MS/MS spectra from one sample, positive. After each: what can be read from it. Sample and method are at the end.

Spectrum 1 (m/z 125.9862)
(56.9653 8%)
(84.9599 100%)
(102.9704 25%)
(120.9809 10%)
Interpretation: Reads as calcium adduct ion (CaC3H4NO2+). (p = 0.65). RT = 2.0 min

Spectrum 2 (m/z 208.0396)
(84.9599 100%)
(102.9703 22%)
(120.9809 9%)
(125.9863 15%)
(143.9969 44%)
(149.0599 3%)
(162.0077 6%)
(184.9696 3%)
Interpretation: Reads as calcium adduct ion (CaC7H10N3O2+). (p = 0.80). RT = 2.0 min

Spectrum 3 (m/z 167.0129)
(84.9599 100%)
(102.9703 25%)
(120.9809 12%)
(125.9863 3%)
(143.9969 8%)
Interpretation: Likely inorganic or metal-containing ion. (p = 0.80). RT = 2.0 min

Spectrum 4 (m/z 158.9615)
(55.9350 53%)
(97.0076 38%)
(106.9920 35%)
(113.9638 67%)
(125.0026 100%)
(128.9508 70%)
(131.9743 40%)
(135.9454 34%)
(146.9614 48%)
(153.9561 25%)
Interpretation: Likely inorganic or metal-containing ion. (p = 0.80). RT = 2.0 min

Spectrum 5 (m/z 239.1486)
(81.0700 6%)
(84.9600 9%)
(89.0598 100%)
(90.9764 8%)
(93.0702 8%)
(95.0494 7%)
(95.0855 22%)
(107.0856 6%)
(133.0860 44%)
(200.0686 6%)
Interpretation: Likely pentaethylene glycol, OCCOCCOCCOCCOCCO (C10H22O6, [M+H]+). Likely class: Organooxygen compounds. (p = 0.86). RT = 2.0 min.
Assigned peaks: 81.0700 C6H9+; 89.0598 C4H9O2+ (piece *CCOCCO); 93.0702 C7H9+; 95.0494 C6H7O+; 95.0855 C7H11+; 107.0856 C8H11+; 133.0860 C6H13O3+ (piece *CCOCCOCCO)
Candidates for C10H22O6 [M+H]+, with the chance of each: pentaethylene glycol, OCCOCCOCCOCCOCCO 86%; something else 14%

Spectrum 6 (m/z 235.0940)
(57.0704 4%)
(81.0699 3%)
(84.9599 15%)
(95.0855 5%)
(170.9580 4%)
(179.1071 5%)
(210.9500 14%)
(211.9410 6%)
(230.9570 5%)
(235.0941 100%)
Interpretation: Best ion formula, uncertain: C11H16NaO4+. This ion alone may not settle the call. RT = 2.0 min

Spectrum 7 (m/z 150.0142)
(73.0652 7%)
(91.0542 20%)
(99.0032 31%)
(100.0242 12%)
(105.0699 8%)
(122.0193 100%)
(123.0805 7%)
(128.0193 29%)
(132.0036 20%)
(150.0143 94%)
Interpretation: Mass differences fit H2O to 132.0036, CO to 122.0193. RT = 2.0 min

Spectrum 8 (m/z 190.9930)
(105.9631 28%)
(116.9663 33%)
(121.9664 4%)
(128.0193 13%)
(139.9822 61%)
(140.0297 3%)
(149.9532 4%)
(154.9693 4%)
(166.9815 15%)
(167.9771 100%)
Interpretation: Likely inorganic or metal-containing ion. (p = 0.80). RT = 2.0 min

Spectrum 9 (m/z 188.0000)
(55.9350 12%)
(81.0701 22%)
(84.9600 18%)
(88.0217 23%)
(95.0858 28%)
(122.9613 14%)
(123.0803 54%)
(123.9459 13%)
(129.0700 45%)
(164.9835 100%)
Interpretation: No annotation. RT = 2.0 min

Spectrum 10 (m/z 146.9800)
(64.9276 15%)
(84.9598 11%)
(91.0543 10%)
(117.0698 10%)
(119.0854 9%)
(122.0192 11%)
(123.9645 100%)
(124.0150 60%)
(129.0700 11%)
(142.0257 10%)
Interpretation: Unassigned. RT = 2.0 min

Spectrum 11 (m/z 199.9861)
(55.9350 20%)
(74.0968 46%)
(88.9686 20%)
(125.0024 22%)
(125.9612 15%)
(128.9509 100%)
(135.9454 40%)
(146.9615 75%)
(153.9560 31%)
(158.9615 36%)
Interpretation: Likely inorganic or metal-containing ion. (p = 0.80). RT = 2.0 min

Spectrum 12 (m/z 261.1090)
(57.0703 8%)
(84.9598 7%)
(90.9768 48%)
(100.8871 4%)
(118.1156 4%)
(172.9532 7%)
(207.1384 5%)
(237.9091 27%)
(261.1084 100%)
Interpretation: Likely inorganic or metal-containing ion. (p = 0.80). RT = 2.0 min

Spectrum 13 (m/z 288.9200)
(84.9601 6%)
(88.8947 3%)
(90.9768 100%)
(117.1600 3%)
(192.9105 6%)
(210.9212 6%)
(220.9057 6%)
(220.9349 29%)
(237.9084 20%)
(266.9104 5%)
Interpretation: Likely inorganic or metal-containing ion. (p = 0.80). RT = 2.0 min

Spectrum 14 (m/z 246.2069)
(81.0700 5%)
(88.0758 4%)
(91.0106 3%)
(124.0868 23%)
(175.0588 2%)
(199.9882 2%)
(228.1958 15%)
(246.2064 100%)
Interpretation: Best ion formula, uncertain: C13H28NO3+. RT = 2.0 min

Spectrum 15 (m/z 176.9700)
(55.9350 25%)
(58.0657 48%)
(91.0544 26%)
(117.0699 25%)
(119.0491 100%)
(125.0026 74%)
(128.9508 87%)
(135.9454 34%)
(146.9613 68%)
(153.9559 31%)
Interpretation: Not annotated. RT = 2.1 min

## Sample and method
Sample origin: Homo sapiens
MS platform: Q Exactive
Study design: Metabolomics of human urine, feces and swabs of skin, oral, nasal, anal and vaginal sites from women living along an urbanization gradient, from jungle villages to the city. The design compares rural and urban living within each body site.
Run type: standard
Material: standard mix of compounds
Method: C18 positive ESI, Q Exactive
Project: Amerindians UrbanizationGradient
MassIVE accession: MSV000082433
